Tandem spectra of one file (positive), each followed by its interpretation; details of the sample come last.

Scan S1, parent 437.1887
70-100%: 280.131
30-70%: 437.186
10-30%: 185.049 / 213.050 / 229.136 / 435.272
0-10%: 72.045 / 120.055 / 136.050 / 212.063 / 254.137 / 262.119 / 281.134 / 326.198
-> Low-mass fragments fit 120.055 C6H6N3+, 72.045 C3H6NO+. Retention time: 4.8 min.

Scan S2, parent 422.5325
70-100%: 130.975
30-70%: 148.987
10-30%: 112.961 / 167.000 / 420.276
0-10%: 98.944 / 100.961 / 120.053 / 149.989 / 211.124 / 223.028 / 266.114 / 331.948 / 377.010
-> Likely inorganic or metal-containing ion. Retention time: 4.8 min.

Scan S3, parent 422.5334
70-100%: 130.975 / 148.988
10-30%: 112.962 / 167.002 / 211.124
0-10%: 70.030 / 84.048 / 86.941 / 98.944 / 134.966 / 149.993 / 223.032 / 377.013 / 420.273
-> Likely inorganic or metal-containing ion. Retention time: 4.9 min.

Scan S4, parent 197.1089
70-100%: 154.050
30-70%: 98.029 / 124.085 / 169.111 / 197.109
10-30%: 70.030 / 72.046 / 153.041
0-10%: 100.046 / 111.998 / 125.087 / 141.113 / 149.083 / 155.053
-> Unknown. Retention time: 5.2 min.

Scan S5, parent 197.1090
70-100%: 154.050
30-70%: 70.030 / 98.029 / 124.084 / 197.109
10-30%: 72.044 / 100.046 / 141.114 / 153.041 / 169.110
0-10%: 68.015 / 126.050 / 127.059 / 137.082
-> No confident match or formula. Retention time: 5.2 min.

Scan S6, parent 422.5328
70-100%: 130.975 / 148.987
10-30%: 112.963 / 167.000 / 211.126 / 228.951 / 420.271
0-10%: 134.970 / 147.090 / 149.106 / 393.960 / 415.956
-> Likely inorganic or metal-containing ion. Retention time: 5.4 min.

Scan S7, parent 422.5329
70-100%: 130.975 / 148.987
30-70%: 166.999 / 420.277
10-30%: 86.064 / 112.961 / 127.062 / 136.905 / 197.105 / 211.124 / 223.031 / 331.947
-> Likely inorganic or metal-containing ion. Retention time: 5.4 min.

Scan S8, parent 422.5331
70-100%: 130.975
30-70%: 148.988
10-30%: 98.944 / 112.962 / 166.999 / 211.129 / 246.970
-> Likely inorganic or metal-containing ion. Retention time: 5.5 min.

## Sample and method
Sample origin: Staphylococcus sp.
Instrument: impact HD
Material: culture extract of skin isolate
Extract: SPE HLB, 100% MeOH elution
Setting: human skin isolate
Medium: TSB
Study: Human Skin Microbiome Isolates
Accession: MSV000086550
